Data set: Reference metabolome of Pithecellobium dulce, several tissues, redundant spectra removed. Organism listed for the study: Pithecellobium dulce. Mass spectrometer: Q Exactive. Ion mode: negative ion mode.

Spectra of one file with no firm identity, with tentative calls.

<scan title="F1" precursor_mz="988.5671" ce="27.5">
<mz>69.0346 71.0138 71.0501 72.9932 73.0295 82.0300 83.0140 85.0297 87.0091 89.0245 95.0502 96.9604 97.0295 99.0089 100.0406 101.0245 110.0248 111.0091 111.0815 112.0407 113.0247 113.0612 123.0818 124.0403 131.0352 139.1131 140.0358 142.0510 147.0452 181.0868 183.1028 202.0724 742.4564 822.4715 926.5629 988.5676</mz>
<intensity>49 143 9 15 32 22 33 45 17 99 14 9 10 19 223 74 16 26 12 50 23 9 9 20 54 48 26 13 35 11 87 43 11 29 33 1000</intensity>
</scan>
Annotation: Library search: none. No confident formula. Fragments with one fitting formula: 142.0510 C6H8NO3-, 140.0358 C6H6NO3-, 139.1131 C9H15O-, 131.0352 C5H7O4-, 124.0403 C6H6NO2-, 113.0247 C5H5O3-, 112.0407 C5H6NO2-, 111.0815 C7H11O-, 111.0091 C5H3O3-, 110.0248 C5H4NO2-, 101.0245 C4H5O3-, 100.0406 C4H6NO2-, 99.0089 C4H3O3-, 95.0502 C6H7O-, 89.0245 C3H5O3-, 87.0091 C3H3O3-, 85.0297 C4H5O2-, 83.0140 C4H3O2-, 82.0300 C4H4NO-, 73.0295 C3H5O2-, 72.9932 C2HO3-, 71.0138 C3H3O2-, 69.0346 C4H5O-.

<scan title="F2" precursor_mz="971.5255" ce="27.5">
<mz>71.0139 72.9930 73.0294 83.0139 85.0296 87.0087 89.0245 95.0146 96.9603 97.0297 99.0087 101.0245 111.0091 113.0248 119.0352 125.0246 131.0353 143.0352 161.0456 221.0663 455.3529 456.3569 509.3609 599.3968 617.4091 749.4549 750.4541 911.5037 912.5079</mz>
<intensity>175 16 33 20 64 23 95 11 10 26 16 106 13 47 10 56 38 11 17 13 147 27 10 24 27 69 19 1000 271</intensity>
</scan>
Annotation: Best ion formula, uncertain: C55H75N2O13-. Confidence 0.51.
Assigned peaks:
  m/z 71.0139 C3H3O2-
  m/z 85.0296 C4H5O2-
  m/z 89.0245 C3H5O3-
  m/z 101.0245 C4H5O3-
  m/z 113.0248 C5H5O3-
  m/z 125.0246 C6H5O3-
  m/z 455.3529 C30H47O3-
  m/z 749.4549 C47H61N2O6-
  m/z 911.5037 C53H71N2O11-

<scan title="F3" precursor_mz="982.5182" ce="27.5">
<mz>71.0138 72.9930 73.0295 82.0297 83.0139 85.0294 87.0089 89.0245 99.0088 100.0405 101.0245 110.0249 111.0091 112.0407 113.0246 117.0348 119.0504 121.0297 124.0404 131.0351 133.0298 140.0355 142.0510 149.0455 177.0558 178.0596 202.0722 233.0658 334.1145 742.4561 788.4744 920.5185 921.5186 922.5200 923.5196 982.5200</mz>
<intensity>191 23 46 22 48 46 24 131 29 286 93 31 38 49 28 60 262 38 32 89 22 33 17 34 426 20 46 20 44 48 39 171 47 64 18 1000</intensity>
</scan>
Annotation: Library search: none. No confident formula. Fragments with one fitting formula: 140.0355 C6H6NO3-, 131.0351 C5H7O4-, 124.0404 C6H6NO2-, 113.0246 C5H5O3-, 112.0407 C5H6NO2-, 111.0091 C5H3O3-, 110.0249 C5H4NO2-, 101.0245 C4H5O3-, 100.0405 C4H6NO2-, 99.0088 C4H3O3-, 89.0245 C3H5O3-, 87.0089 C3H3O3-, 85.0294 C4H5O2-, 83.0139 C4H3O2-, 82.0297 C4H4NO-, 73.0295 C3H5O2-, 72.9930 C2HO3-, 71.0138 C3H3O2-.
